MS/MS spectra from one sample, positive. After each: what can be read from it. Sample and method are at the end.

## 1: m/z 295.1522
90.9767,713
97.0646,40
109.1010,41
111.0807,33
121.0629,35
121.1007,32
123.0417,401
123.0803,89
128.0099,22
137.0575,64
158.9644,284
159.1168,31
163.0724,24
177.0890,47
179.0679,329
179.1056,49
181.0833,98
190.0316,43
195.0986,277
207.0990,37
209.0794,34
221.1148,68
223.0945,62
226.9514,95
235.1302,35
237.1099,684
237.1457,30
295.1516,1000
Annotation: Tentative composition C14H24NaO5+. Estimated probability 0.58. RT = 431 s.
Fragment ions: 97.0646 C6H9O+; 109.1010 C8H13+; 111.0807 C7H11O+; 121.0629 C6H10NaO+; 121.1007 C9H13+; 123.0417 C5H8NaO2+; 123.0803 C8H11O+; 137.0575 C6H10NaO2+; 159.1168 C12H15+; 177.0890 C9H14NaO2+; 179.0679 C8H12NaO3+; 181.0833 C8H14NaO3+; 195.0986 C9H16NaO3+; 207.0990 C10H16NaO3+ (C4H8O2 lost); 209.0794 C9H14NaO4+ (C5H10O lost); 221.1148 C11H18NaO3+ (C3H6O2 lost); 223.0945 C10H16NaO4+ (C4H8O lost); 235.1302 C12H20NaO3+ (C2H4O2 lost); 237.1099 C11H18NaO4+ (C3H6O lost); 237.1457 C12H22NaO3+ (C2H2O2 lost); 295.1516 precursor

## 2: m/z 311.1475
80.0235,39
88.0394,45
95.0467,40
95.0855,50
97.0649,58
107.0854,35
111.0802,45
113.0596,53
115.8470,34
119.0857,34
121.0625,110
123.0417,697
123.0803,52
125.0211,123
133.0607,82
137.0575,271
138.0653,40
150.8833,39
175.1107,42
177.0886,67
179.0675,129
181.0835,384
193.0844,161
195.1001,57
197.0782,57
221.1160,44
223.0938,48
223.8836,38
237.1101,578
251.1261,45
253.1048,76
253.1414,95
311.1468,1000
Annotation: C14H24NaO6+; most likely C14H24O6 as [M+Na]+. No structure assigned. Estimated probability 0.85. RT = 432 s.
Fragment ions: 95.0467 C4H8NaO+; 95.0855 C7H11+; 97.0649 C6H9O+; 107.0854 C8H11+; 111.0802 C7H11O+; 113.0596 C6H9O2+; 119.0857 C9H11+; 121.0625 C6H10NaO+; 123.0417 C5H8NaO2+; 123.0803 C8H11O+; 125.0211 C4H6NaO3+; 137.0575 C6H10NaO2+; 177.0886 C9H14NaO2+; 179.0675 C8H12NaO3+; 181.0835 C8H14NaO3+; 193.0844 C9H14NaO3+; 195.1001 C9H16NaO3+; 197.0782 C8H14NaO4+; 223.0938 C10H16NaO4+ (C4H8O2 lost); 237.1101 C11H18NaO4+ (C3H6O2 lost); 251.1261 C12H20NaO4+ (C2H4O2 lost); 253.1048 C11H18NaO5+ (C3H6O lost); 253.1414 C12H22NaO4+ (C2H2O2 lost); 311.1468 precursor

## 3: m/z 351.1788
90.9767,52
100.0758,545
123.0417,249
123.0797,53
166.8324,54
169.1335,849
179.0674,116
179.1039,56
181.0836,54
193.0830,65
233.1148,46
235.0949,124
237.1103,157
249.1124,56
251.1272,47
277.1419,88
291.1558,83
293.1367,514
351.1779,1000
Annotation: By mass alone: 169.1335 C9H17N2O+, 100.0758 C5H10NO+. RT = 415 s

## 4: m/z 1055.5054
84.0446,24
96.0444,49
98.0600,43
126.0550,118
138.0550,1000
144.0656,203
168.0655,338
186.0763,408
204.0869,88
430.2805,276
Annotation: Tentative composition C44H85N2O22P2+. Another ion of the same compound would help confirm this. Estimated probability 0.73. RT = 440 s.
Fragment ions: 96.0444 C5H6NO+; 98.0600 C5H8NO+; 126.0550 C6H8NO2+; 138.0550 C7H8NO2+; 144.0656 C6H10NO3+; 168.0655 C8H10NO3+; 186.0763 C8H12NO4+; 204.0869 C8H14NO5+

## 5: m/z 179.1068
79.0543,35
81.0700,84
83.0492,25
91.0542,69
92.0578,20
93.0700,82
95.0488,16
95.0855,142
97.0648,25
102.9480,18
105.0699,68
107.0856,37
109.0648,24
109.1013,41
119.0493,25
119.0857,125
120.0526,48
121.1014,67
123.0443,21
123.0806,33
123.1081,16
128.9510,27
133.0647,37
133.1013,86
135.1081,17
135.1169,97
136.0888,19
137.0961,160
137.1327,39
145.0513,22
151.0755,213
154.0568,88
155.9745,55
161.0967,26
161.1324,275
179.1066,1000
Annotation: C11H15O2+; most likely C11H14O2 as [M+H]+. No structure assigned. Estimated probability 0.72. RT = 437 s.
Fragment ions: 79.0543 C6H7+; 81.0700 C6H9+ (C5H6O2 lost); 83.0492 C5H7O+ (C6H8O lost); 91.0542 C7H7+ (C4H8O2 lost); 93.0700 C7H9+ (C4H6O2 lost); 95.0488 C6H7O+ (C5H8O lost); 95.0855 C7H11+ (C4H4O2 lost); 97.0648 C6H9O+ (C5H6O lost); 105.0699 C8H9+ (C3H6O2 lost); 107.0856 C8H11+ (C3H4O2 lost); 109.0648 C7H9O+ (C4H6O lost); 109.1013 C8H13+ (C3H2O2 lost); 119.0493 C8H7O+ (C3H8O lost); 119.0857 C9H11+ (C2H4O2 lost); 121.1014 C9H13+ (C2H2O2 lost); 123.0443 C7H7O2+ (C4H8 lost); 123.0806 C8H11O+ (C3H4O lost); 133.0647 C9H9O+ (C2H6O lost); 133.1013 C10H13+ (CH2O2 lost); 135.1169 C10H15+ (CO2 lost); 137.0961 C9H13O+ (C2H2O lost); 151.0755 C9H11O2+ (C2H4 lost); 161.0967 C11H13O+ (H2O lost); 179.1066 precursor

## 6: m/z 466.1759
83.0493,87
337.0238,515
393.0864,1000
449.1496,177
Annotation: Losses from the precursor: NH3 to 449.1496. By mass alone: 83.0493 C5H7O+. Ranked ion formulas (unconfirmed): C19H34NO8P2+ (97% of fragment height). RT = 430 s

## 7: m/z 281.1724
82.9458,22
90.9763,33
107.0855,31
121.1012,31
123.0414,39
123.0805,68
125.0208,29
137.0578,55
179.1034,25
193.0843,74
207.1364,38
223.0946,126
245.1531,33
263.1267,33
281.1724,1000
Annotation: C14H26NaO4+; most likely C14H26O4 as [M+Na]+. No structure assigned. Estimated probability 0.80. RT = 436 s.
Fragment ions: 107.0855 C8H11+; 121.1012 C9H13+; 123.0414 C5H8NaO2+; 123.0805 C8H11O+; 125.0208 C4H6NaO3+; 137.0578 C6H10NaO2+; 179.1034 C9H16NaO2+; 193.0843 C9H14NaO3+ (C5H12O lost); 207.1364 C11H20NaO2+ (C3H6O2 lost); 223.0946 C10H16NaO4+ (C4H10 lost); 281.1724 precursor

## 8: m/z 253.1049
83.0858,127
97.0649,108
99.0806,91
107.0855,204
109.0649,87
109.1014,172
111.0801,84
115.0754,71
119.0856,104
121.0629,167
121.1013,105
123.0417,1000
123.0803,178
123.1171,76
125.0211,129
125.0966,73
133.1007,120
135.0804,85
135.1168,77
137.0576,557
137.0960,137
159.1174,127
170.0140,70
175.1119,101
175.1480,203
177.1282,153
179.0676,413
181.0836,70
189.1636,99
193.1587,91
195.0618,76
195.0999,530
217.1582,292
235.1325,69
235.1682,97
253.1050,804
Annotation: Tentative composition C11H18NaO5+. Estimated probability 0.56. RT = 432 s.
Fragment ions: 83.0858 C6H11+; 97.0649 C6H9O+; 99.0806 C6H11O+; 107.0855 C8H11+; 109.0649 C7H9O+; 109.1014 C8H13+; 111.0801 C7H11O+; 115.0754 C6H11O2+; 119.0856 C9H11+; 121.0629 C6H10NaO+; 121.1013 C9H13+; 123.0417 C5H8NaO2+; 123.0803 C8H11O+; 123.1171 C9H15+; 125.0211 C4H6NaO3+; 125.0966 C8H13O+; 133.1007 C10H13+; 135.0804 C9H11O+; 135.1168 C10H15+; 137.0576 C6H10NaO2+; 137.0960 C9H13O+; 179.0676 C8H12NaO3+ (C3H6O2 lost); 181.0836 C8H14NaO3+ (C3H4O2 lost); 195.0999 C9H16NaO3+ (C2H2O2 lost); 253.1050 precursor

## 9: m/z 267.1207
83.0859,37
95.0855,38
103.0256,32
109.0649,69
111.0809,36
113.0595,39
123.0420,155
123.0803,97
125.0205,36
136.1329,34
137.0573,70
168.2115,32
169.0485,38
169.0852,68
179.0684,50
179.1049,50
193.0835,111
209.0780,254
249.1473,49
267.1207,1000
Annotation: C12H20NaO5+; most likely C12H20O5 as [M+Na]+. No structure assigned. Estimated probability 0.83. RT = 422 s.
Fragment ions: 83.0859 C6H11+; 95.0855 C7H11+; 109.0649 C7H9O+; 111.0809 C7H11O+; 113.0595 C6H9O2+; 123.0420 C5H8NaO2+; 123.0803 C8H11O+; 125.0205 C4H6NaO3+; 137.0573 C6H10NaO2+; 169.0852 C9H13O3+ (C3H7NaO2 lost); 179.0684 C8H12NaO3+ (C4H8O2 lost); 179.1049 C9H16NaO2+ (C3H4O3 lost); 193.0835 C9H14NaO3+ (C3H6O2 lost); 209.0780 C9H14NaO4+ (C3H6O lost); 267.1207 precursor

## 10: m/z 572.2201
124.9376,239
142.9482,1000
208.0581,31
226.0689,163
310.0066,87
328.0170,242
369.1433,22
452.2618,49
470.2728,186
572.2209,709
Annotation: Ranked ion formulas (unconfirmed): C23H44NO9P2S+ (79% of fragment height). The first would be C23H43NO9P2S as [M+H]+. If C23H44NO9P2S+: fragment formulas: 328.0170 C9H16NO6P2S+, 226.0689 C14H12NS+. RT = 439 s

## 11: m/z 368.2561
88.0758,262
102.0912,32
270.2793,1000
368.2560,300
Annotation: C17H39NO5P+; most likely C17H38NO5P as [M+H]+. No structure assigned. Estimated probability 0.85. RT = 429 s.
Fragment ions: 88.0758 C4H10NO+; 270.2793 C17H36NO+ (H3PO4 lost); 368.2560 precursor

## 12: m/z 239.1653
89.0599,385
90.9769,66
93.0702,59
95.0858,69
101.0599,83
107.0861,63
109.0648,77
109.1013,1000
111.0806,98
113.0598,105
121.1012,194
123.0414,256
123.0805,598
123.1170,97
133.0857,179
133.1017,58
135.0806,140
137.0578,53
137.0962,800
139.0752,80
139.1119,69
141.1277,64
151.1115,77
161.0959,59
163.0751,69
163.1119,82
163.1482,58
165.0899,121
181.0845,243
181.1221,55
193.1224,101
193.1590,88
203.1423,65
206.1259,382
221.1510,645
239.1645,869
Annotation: C14H23O3+; most likely C14H22O3 as [M+H]+. No structure assigned. Estimated probability 0.88. RT = 432 s.
Fragment ions: 93.0702 C7H9+; 95.0858 C7H11+; 101.0599 C5H9O2+; 107.0861 C8H11+; 109.0648 C7H9O+; 109.1013 C8H13+; 111.0806 C7H11O+; 113.0598 C6H9O2+; 121.1012 C9H13+; 123.0805 C8H11O+; 123.1170 C9H15+; 133.1017 C10H13+; 135.0806 C9H11O+; 137.0962 C9H13O+; 139.0752 C8H11O2+; 139.1119 C9H15O+; 141.1277 C9H17O+ (C5H6O2 lost); 151.1115 C10H15O+ (C4H8O2 lost); 161.0959 C11H13O+ (C3H10O2 lost); 163.1119 C11H15O+ (C3H8O2 lost); 163.1482 C12H19+ (C2H4O3 lost); 181.1221 C11H17O2+ (C3H6O lost); 193.1224 C12H17O2+ (C2H6O lost); 193.1590 C13H21O+ (CH2O2 lost); 203.1423 C14H19O+ (2 H2O lost); 239.1645 precursor

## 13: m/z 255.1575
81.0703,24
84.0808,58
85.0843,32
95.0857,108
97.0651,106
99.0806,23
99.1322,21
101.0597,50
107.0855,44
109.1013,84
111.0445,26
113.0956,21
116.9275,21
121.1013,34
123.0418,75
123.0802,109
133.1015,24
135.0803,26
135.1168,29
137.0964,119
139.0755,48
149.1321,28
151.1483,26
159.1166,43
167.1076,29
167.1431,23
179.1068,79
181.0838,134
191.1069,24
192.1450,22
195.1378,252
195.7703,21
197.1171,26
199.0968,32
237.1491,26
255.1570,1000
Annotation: By mass alone: 167.1431 C11H19O+, 151.1483 C11H19+, 149.1321 C11H17+, 137.0964 C9H13O+, 135.1168 C10H15+, 135.0803 C9H11O+, 133.1015 C10H13+, 121.1013 C9H13+, 109.1013 C8H13+, 107.0855 C8H11+, 101.0597 C5H9O2+, 99.0806 C6H11O+, 97.0651 C6H9O+, 95.0857 C7H11+, 84.0808 C5H10N+. Possible markers: 84.0808 (lysine or pipecolate immonium). RT = 438 s

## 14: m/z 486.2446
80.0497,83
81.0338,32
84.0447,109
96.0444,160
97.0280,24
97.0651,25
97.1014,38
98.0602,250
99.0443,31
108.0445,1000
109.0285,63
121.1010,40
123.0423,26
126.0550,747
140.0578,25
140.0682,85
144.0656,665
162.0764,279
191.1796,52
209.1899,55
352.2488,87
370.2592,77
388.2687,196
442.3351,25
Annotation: Losses from the precursor: H3PO4 to 388.2687. By mass alone: 162.0764 C6H12NO4+, 144.0656 C6H10NO3+, 126.0550 C6H8NO2+, 109.0285 C6H5O2+, 108.0445 C6H6NO+, 98.0602 C5H8NO+, 96.0444 C5H6NO+, 84.0447 C4H6NO+, 80.0497 C5H6N+. Ranked ion formulas (unconfirmed): C22H36N3O9+ (90% of fragment height). RT = 438 s

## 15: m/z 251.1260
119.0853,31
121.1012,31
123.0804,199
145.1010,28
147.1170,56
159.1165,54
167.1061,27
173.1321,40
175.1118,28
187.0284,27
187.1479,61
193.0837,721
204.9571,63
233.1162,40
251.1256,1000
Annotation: C12H20NaO4+; most likely C12H20O4 as [M+Na]+. No structure assigned. Estimated probability 0.71. RT = 409 s.
Fragment ions: 119.0853 C9H11+; 121.1012 C9H13+; 123.0804 C8H11O+; 147.1170 C11H15+; 159.1165 C12H15+ (H5NaO4 lost); 193.0837 C9H14NaO3+ (C3H6O lost); 251.1256 precursor

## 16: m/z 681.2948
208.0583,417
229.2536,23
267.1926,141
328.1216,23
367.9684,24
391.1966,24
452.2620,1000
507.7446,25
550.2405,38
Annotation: Ranked ion formulas (unconfirmed): C28H50NaO17+ (86% of fragment height). RT = 424 s

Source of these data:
Sample origin: Escherichia coli
Acquired on: Q Exactive
Preparation in this study: Extracts of bacterial cultures analysed by LC-MS/MS on a Q Exactive for feature-based molecular networking.
Strain: Nissle
Project: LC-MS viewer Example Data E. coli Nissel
